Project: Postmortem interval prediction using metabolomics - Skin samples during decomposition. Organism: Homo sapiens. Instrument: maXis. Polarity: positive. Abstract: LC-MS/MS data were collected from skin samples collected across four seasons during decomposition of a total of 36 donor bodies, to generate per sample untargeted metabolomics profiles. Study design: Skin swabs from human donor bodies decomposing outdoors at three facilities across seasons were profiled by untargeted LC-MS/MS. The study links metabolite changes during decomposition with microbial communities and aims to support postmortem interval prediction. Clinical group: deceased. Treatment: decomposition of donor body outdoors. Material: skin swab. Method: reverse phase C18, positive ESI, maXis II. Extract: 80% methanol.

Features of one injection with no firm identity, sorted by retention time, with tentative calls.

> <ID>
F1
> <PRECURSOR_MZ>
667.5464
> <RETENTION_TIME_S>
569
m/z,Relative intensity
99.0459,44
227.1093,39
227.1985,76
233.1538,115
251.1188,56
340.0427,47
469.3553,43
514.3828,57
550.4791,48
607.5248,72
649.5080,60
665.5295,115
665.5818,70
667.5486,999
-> Mass differences fit C2H4O2 to 607.5248. Fragments with one fitting formula: 99.0459 C5H7O2+.

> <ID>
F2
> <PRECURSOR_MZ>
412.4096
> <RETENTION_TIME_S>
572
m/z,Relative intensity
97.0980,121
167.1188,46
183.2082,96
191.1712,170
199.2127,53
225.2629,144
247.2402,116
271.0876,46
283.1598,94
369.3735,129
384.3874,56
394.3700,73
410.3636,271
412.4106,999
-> Best ion formula, uncertain: C26H54NO2+. This scan alone may not settle the call.

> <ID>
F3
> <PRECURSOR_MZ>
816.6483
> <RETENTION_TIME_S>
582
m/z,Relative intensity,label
104.0720,76,C4H10NO2+
262.2408,223,
263.2353,102,C18H31O+
263.2620,80,
264.2421,72,
280.2673,501,
298.2849,102,
618.5802,133,C40H76NO3+ (loss of C6H14O7)
636.5878,429,C40H78NO4+ (loss of C6H12O6)
637.6229,105,C45H81O+ (loss of CH9NO9)
654.6063,999,C40H80NO5+ (loss of C6H10O5)
655.6042,565,C44H79O3+ (loss of C2H11NO7)
656.5580,137,
813.5916,106,
-> Likely formula C46H89NO10 ([M+H]+, ion C46H90NO10+). This scan alone may not settle the call. Confidence 0.78.

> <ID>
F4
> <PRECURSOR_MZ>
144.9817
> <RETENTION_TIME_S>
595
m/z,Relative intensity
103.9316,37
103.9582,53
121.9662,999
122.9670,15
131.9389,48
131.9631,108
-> Likely inorganic or metal-containing ion. Confidence 0.80.

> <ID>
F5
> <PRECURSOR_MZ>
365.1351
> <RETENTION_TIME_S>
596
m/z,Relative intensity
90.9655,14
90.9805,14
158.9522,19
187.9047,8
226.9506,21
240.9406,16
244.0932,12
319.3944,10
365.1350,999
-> Best ion formula, uncertain: C20H22NaO5+. This ion alone may not settle the call.

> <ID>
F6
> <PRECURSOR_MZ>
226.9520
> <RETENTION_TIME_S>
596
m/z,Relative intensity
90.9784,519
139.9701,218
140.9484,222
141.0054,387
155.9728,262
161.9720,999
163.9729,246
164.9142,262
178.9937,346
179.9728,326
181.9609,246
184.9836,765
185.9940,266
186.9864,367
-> Likely inorganic or metal-containing ion. This scan alone may not settle the call. Confidence 0.78.

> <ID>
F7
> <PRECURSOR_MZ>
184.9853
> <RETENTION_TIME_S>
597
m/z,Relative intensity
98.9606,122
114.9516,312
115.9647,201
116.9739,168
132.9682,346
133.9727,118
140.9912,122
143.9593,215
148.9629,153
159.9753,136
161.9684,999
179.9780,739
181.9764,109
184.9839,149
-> Likely inorganic or metal-containing ion. Confidence 0.80.

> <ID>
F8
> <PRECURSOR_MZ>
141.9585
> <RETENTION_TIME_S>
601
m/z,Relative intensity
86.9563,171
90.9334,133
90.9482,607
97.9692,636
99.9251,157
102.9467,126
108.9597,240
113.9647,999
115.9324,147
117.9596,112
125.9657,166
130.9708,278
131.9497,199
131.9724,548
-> Likely inorganic or metal-containing ion. Confidence 0.80.
